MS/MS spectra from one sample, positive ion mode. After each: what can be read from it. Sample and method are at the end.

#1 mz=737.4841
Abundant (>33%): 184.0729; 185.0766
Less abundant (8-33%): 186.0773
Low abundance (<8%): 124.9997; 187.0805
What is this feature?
A weak lead: PC 32:7, C40H66NO8P, [M+NH4]+. It comes off at 6.5 min.
Peak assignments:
  184.0729 = C5H15NO4P+
  124.9997 = C2H6O4P+

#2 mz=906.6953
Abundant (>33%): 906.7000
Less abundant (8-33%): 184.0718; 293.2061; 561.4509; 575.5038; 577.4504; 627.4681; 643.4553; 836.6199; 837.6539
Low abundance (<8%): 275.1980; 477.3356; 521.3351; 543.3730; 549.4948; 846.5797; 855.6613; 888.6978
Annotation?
Best ion formula, uncertain: C53H97NO8P+. It comes off at 6.8 min.

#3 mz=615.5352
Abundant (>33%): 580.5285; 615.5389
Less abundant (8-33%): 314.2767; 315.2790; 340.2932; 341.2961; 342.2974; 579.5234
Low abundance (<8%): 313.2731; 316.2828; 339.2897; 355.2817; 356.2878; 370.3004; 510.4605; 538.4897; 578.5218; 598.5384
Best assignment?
Best ion formula, uncertain: C36H72NO6+. What was isolated is the M+1 isotope of that ion. It comes off at 8.0 min.

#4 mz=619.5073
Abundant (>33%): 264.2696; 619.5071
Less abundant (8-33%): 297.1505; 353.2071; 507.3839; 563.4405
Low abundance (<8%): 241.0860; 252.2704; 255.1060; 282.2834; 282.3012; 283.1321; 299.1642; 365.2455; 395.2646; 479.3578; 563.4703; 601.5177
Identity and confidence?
Best ion formula, uncertain: C34H71N2O5S+. It comes off at 6.8 min.
Peak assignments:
  619.5071 = C34H71N2O5S+ (precursor)
  563.4703 = C32H67O5S+ loss of C2H4N2
  507.3839 = C26H55N2O5S+ loss of C8H16
  264.2696 = C18H34N+
  255.1060 = C13H19O3S+
  252.2704 = C17H34N+
Structure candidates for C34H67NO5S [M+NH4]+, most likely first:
  0.16 N-(hexadecanoyl)-deoxysphing-4-enine-1-sulfonate, CCCCCCCCCCCCCC=CC(O)C(CS(=O)(=O)O)NC(=O)CCCCCCCCCCCCCCC
  0.84 other

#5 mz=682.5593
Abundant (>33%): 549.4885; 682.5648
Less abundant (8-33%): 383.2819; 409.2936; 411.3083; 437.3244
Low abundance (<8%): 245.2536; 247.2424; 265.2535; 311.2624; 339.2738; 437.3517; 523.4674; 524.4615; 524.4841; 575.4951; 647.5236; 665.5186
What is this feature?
Best ion formula, uncertain: C40H76NO7+. It comes off at 7.5 min.
Peak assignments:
  682.5648 = C40H76NO7+ (precursor)
  647.5236 = C40H71O6+ loss of H2O + NH3
  549.4885 = C35H65O4+ loss of C5H11NO3
  437.3244 = C26H45O5+
  409.2936 = C24H41O5+
  383.2819 = C22H39O5+

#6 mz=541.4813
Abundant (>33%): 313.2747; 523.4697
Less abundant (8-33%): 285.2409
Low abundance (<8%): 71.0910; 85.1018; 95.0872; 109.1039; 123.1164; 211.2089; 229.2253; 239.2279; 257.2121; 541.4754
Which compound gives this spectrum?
Ion formula C33H65O5+; adduct and structure open. Another ion of the same compound would help confirm this. It comes off at 7.3 min.

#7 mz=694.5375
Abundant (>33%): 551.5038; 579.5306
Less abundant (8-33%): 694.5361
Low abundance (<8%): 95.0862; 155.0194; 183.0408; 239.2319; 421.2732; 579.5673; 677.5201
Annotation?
Likely 1,2-dipalmitoyl-glycero-3-phosphoethanol, CCCCCCCCCCCCCCCC(=O)OCC(COP(=O)(O)OCC)OC(=O)CCCCCCCCCCCCCCC or a close isomer (C37H73O8P, [M+NH4]+). Likely class: Glycerophospholipids. It comes off at 6.2 min.
Peak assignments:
  694.5361 = C37H77NO8P+ (precursor)
  551.5038 = C35H67O4+ loss of C2H10NO4P
Structure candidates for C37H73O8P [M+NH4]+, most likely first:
  0.16 1,2-dipalmitoyl-glycero-3-phosphoethanol, CCCCCCCCCCCCCCCC(=O)OCC(COP(=O)(O)OCC)OC(=O)CCCCCCCCCCCCCCC
  0.84 other

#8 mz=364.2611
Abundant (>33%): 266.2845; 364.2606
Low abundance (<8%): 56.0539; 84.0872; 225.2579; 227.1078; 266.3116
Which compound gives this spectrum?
Probably SPBP 18:0;O2, C18H40NO5P, as [M+H-H2O]+. It comes off at 6.7 min.
Peak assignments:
  364.2606 = C18H39NO4P+ (precursor)
  266.2845 = C18H36N+ loss of H3PO4
  225.2579 = C16H33+ loss of C2H6NO4P

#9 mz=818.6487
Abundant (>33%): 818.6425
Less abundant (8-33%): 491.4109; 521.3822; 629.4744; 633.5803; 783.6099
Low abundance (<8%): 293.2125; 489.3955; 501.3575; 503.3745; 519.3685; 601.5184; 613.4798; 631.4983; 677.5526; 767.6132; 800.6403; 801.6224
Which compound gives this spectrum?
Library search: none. Formula: undetermined. Neutral losses: NH3 to 801.6224, H2O to 800.6403. It comes off at 7.5 min.

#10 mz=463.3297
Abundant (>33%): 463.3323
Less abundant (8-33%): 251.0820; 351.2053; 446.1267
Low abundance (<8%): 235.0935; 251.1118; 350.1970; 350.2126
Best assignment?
Best ion formula, uncertain: C30H43N2O2+. It comes off at 6.1 min.

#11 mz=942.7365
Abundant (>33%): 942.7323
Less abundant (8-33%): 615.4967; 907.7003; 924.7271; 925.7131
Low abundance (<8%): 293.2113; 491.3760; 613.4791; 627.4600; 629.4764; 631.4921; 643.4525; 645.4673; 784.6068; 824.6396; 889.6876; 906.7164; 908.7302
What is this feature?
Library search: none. Formula: undetermined. Neutral losses: NH3 to 925.7131, H2O to 924.7271, H2O + NH3 to 907.7003, 2 H2O to 906.7164. It comes off at 7.4 min.

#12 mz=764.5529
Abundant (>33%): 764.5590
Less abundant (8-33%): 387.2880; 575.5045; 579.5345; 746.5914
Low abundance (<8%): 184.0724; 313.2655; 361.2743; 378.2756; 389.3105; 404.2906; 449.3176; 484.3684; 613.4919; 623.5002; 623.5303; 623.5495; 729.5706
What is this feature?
Best ion formula, uncertain: C44H79NO7P+. This scan alone may not settle the call. It comes off at 7.0 min.
Peak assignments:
  764.5590 = C44H79NO7P+ (precursor)
  623.5002 = C34H72O7P+ loss of C10H7N
  579.5345 = C37H71O4+ loss of C7H8NO3P
  575.5045 = C37H67O4+ loss of C7H12NO3P
  449.3176 = C27H46O3P+
  404.2906 = C25H40O4+•
  387.2880 = C25H39O3+
  378.2756 = C19H41NO4P+
  361.2743 = C23H37O3+
  184.0724 = C9H12O4+•

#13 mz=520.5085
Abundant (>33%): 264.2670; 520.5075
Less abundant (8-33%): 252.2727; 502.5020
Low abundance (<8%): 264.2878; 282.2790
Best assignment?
Ion formula C34H66NO2+; adduct and structure open. Another ion of the same compound would help confirm this. It comes off at 6.2 min.

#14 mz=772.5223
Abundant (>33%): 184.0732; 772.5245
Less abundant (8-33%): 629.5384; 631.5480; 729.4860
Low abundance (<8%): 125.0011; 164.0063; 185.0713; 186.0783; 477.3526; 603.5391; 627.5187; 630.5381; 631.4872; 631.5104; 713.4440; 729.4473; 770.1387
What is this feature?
Best ion formula, uncertain: C43H76NNaO7P+. Another ion of the same compound would help confirm this. It comes off at 6.8 min.
Peak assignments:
  772.5245 = C43H76NNaO7P+ (precursor)
  729.4860 = C41H71NaO7P+ loss of C2H5N

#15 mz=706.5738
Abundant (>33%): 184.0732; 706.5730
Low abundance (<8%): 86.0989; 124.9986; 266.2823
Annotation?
Likely formula C39H80NO7P ([M+H]+, ion C39H81NO7P+). Likely class: Glycerophospholipids. It comes off at 6.6 min.
Peak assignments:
  706.5730 = C39H81NO7P+ (precursor)
  184.0732 = C5H15NO4P+

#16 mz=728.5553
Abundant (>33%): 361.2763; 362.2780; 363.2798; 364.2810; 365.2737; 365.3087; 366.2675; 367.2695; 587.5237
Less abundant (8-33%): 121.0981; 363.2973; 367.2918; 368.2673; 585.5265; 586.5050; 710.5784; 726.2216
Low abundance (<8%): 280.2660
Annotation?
Probably PC O-31:0, C39H80NO7P, as [M+Na]+. Another ion of the same compound would help confirm this. It comes off at 6.7 min.
Peak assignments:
  365.3087 = C26H39N+•
  364.2810 = C20H39NNaO3+

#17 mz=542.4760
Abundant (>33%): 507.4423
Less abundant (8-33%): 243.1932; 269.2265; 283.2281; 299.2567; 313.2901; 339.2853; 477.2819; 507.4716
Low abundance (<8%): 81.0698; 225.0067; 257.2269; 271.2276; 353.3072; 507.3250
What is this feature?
Best ion formula, uncertain: C32H64NO5+. It comes off at 6.6 min.
Peak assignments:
  507.4423 = C32H59O4+ loss of H2O + NH3
  353.3072 = C22H41O3+ loss of C10H23NO2
  283.2281 = C17H31O3+
  271.2276 = C16H31O3+
  269.2265 = C20H29+
  257.2269 = C19H29+

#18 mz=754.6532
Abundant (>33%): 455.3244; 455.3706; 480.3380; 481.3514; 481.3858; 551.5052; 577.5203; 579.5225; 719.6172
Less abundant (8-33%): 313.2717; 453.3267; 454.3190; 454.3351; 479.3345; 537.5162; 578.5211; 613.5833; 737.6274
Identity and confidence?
Best ion formula, uncertain: C45H88NO7+. It comes off at 8.1 min.

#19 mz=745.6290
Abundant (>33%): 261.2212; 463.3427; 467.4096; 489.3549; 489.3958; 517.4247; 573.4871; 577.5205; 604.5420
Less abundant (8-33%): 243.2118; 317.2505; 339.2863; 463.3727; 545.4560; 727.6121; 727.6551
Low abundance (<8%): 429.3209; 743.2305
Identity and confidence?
Ion formula C47H85O6+; adduct and structure open. It comes off at 8.1 min.
Peak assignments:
  604.5420 = C39H72O4+•
  577.5205 = C37H69O4+ loss of C10H16O2
  573.4871 = C37H65O4+ loss of C10H20O2
  545.4560 = C35H61O4+
  517.4247 = C33H57O4+
  489.3958 = C31H53O4+
  467.4096 = C29H55O4+
  463.3427 = C28H47O5+
  429.3209 = C24H45O6+
  261.2212 = C18H29O+
  243.2118 = C18H27+

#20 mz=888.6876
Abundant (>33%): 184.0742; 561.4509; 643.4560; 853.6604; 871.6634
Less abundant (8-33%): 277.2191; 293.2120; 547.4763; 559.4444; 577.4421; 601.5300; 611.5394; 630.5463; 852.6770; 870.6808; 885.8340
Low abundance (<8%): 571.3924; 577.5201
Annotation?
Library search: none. Formula: undetermined. Neutral losses: NH3 to 871.6634, H2O to 870.6808. It comes off at 7.0 min.

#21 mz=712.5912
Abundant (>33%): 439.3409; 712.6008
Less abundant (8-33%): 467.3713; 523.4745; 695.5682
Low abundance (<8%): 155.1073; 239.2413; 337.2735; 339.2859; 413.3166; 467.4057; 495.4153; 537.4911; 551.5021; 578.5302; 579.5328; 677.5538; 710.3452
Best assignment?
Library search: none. Formula: undetermined. Neutral losses: NH3 to 695.5682, H2O + NH3 to 677.5538. It comes off at 7.8 min.

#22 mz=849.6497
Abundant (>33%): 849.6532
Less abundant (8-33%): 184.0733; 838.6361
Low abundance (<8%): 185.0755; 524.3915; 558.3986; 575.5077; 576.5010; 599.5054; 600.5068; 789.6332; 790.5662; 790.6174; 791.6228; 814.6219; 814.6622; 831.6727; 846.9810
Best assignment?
A weak lead: PC O-42:6, C50H90NO7P, [M+H]+. What was isolated is the M+1 isotope of that ion. It comes off at 7.2 min.

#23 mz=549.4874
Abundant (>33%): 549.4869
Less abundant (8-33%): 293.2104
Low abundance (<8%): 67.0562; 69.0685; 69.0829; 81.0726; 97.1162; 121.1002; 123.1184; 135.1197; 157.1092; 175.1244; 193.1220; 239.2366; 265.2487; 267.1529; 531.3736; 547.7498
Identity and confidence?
Best ion formula, uncertain: C35H65O4+. It comes off at 7.9 min.

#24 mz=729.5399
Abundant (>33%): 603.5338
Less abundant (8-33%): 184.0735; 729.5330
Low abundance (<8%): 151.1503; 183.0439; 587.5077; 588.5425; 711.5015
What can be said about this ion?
Likely CCCCCCCCC=CCCCCCCCC(=O)OCC(COP(=O)(O)OCC)OC(=O)CCCCCCCC=CCCCCCCCC or a close isomer (C41H77O8P, [M+H]+). This scan alone may not settle the call. It comes off at 6.5 min.
Peak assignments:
  603.5338 = C39H71O4+ loss of C2H7O4P
  184.0735 = C9H12O4+•
Structure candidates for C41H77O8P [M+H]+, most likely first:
  0.31 CCCCCCCCC=CCCCCCCCC(=O)OCC(COP(=O)(O)OCC)OC(=O)CCCCCCCC=CCCCCCCCC
  0.10 CCCCCC=CCC=CCCCCCCCC(=O)OC(COC(=O)CCCCCCCCCCCCCCCCC)COP(=O)(O)OCC
  0.59 other

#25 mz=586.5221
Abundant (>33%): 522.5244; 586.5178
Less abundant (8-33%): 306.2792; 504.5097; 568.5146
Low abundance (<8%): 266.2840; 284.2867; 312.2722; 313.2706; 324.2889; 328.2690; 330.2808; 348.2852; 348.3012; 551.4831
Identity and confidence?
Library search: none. Ranked ion formulas (unconfirmed): C35H72NO3S+, score 0.24. Neutral losses: H2O to 568.5146. It comes off at 6.9 min.

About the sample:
Study organism: Homo sapiens/Rattus norvegicus
Study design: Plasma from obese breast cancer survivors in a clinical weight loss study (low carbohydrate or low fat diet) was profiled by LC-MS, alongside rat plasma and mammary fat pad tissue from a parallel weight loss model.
Sample metadata: method: QTOF positive mode
Project: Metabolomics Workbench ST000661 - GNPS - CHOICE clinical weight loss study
